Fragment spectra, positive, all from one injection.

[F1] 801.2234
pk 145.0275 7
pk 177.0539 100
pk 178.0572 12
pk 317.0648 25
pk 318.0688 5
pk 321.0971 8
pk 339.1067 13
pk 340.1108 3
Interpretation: [M+H]+ of C38H40O19; a weak lead is COc1cc(C=CC(=O)OCC2OC(Oc3c(-c4ccc(O)c(OC)c4)oc4cc(O)cc(O)c4c3=O)C(OC3OC(C)C(O)C(O)C3O)C(O)C2O)ccc1O or something close to it. Likely class: Flavonoids. Confidence 0.52. Eluted at 273 s.
Peaks: m/z 339.1067 C16H19O8+; m/z 321.0971 C16H17O7+; m/z 317.0648 C16H13O7+; m/z 177.0539 C10H9O3+; m/z 145.0275 C9H5O2+

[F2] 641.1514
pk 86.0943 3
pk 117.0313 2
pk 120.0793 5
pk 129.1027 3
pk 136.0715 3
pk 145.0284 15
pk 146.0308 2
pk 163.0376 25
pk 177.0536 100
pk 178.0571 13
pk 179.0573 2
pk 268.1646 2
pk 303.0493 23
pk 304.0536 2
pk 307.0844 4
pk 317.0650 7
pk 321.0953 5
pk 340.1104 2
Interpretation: [M+H]+ of C31H28O15; a weak lead is Quercetin-3-O-(6"-feruloyl)-.beta.-galactopyranoside, COc1cc(C=CC(=O)OCC2OC(Oc3c(-c4ccc(O)c(O)c4)oc4cc(O)cc(O)c4c3=O)C(O)C(O)C2O)ccc1O or something close to it. Likely class: Flavonoids. Confidence 0.52. Eluted at 268 s.
Ranked candidates for C31H28O15 [M+H]+: Quercetin-3-O-(6"-feruloyl)-.beta.-galactopyranoside, COc1cc(C=CC(=O)OCC2OC(Oc3c(-c4ccc(O)c(O)c4)oc4cc(O)cc(O)c4c3=O)C(O)C(O)C2O)ccc1O 0.15; something else 0.85
Peaks: m/z 321.0953 C16H17O7+; m/z 317.0650 C16H13O7+; m/z 303.0493 C15H11O7+; m/z 177.0536 C10H9O3+; m/z 163.0376 C9H7O3+; m/z 145.0284 C9H5O2+

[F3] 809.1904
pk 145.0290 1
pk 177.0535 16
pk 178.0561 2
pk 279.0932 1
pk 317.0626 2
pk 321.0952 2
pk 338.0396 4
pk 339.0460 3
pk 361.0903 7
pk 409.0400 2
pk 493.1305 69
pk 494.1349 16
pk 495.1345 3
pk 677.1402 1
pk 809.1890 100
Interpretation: Likely formula C37H38O19 ([M+Na]+, ion C37H38NaO19+). Likely class: Flavonoids. Confidence 0.80. Eluted at 271 s.
Peaks: m/z 809.1890 C37H38NaO19+ precursor; m/z 361.0903 C18H17O8+; m/z 177.0535 C10H9O3+

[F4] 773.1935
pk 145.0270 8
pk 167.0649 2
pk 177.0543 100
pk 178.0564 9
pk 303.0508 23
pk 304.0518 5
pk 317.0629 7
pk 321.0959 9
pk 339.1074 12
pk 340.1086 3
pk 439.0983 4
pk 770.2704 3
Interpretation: Tentative composition C36H37O19+. This scan alone may not settle the call. Confidence 0.53. Eluted at 260 s.
Ranked candidates for C36H36O19 [M+H]+: O=C(C=Cc1ccc(O)cc1)OCC1OC(Oc2c(-c3ccc(O)c(O)c3)oc3cc(OC4OC(CO)C(O)C(O)C4O)cc(O)c3c2=O)C(O)C(O)C1O 0.10; something else 0.90
Peaks: m/z 439.0983 C23H19O9+; m/z 339.1074 C16H19O8+; m/z 321.0959 C16H17O7+; m/z 317.0629 C16H13O7+; m/z 177.0543 C10H9O3+; m/z 145.0270 C9H5O2+

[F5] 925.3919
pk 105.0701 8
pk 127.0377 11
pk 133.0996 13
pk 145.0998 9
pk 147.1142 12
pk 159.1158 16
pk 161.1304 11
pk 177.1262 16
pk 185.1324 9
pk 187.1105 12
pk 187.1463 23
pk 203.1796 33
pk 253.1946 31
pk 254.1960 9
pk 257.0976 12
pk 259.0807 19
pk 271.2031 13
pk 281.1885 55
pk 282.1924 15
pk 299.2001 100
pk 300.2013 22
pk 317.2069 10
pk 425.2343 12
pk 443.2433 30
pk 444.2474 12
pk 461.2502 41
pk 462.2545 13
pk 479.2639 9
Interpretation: By mass alone: 159.1158 C12H15+, 105.0701 C8H9+. Eluted at 256 s.

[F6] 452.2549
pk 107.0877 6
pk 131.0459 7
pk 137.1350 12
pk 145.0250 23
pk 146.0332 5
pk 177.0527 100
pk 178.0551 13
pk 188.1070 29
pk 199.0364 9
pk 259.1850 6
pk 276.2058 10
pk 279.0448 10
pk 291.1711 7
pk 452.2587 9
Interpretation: Likely formula C26H33N3O4 ([M+H]+, ion C26H34N3O4+). Confidence 0.74. Eluted at 263 s.
Peaks: m/z 291.1711 C21H23O+; m/z 276.2058 C16H26N3O+; m/z 188.1070 C12H14NO+; m/z 177.0527 C10H9O3+; m/z 146.0332 C7H4N3O+

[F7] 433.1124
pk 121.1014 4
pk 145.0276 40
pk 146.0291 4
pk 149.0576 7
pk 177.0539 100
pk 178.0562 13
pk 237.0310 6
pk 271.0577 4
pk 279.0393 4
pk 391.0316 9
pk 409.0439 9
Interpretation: Tentative composition C21H21O10+. Confidence 0.72. Eluted at 273 s.
Peaks: m/z 177.0539 C10H9O3+; m/z 149.0576 C9H9O2+; m/z 145.0276 C9H5O2+; m/z 121.1014 C9H13+

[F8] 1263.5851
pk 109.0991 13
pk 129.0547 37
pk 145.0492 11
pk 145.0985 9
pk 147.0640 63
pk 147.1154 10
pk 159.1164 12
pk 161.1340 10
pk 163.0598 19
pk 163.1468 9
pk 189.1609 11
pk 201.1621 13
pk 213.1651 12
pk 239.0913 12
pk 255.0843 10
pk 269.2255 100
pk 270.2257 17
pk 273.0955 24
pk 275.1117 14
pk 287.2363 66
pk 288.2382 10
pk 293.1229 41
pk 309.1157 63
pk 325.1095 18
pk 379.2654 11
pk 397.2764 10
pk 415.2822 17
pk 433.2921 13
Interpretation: [M+H]+ of C56H94O31; a weak lead is C=CC(C)(CCC=C(CO)CCC=C(C)CCC=C(C)COC1OC(COC2OC(C)C(O)C(O)C2O)C(OC2OC(C)C(OC3OC(CO)C(O)C(O)C3O)C(O)C2O)C(O)C1O)OC1OC(CO)C(OC2OC(CO)C(O)C(O)C2O)C(O)C1O or something close to it. Likely class: Prenol lipids. Confidence 0.52. Eluted at 265 s.
Peaks: m/z 433.2921 C26H41O5+; m/z 415.2822 C26H39O4+; m/z 397.2764 C19H41O8+; m/z 379.2654 C19H39O7+; m/z 325.1095 C12H21O10+; m/z 309.1157 C12H21O9+; m/z 293.1229 C12H21O8+; m/z 287.2363 C20H31O+; m/z 275.1117 C12H19O7+; m/z 273.0955 C12H17O7+; m/z 269.2255 C20H29+; m/z 255.0843 C12H15O6+; m/z 239.0913 C12H15O5+; m/z 201.1621 C15H21+; m/z 189.1609 C14H21+; m/z 163.1468 C12H19+; m/z 163.0598 C6H11O5+; m/z 159.1164 C12H15+; m/z 147.1154 C11H15+; m/z 147.0640 C6H11O4+; m/z 145.0492 C6H9O4+; m/z 129.0547 C6H9O3+; m/z 109.0991 C8H13+

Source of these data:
Source given for the study: food metagenome
Acquired on: maXis
Extract: ethanol-water
Method: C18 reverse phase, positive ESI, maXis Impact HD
Material: food
Project: GFOP - Food - Plate1-26;28
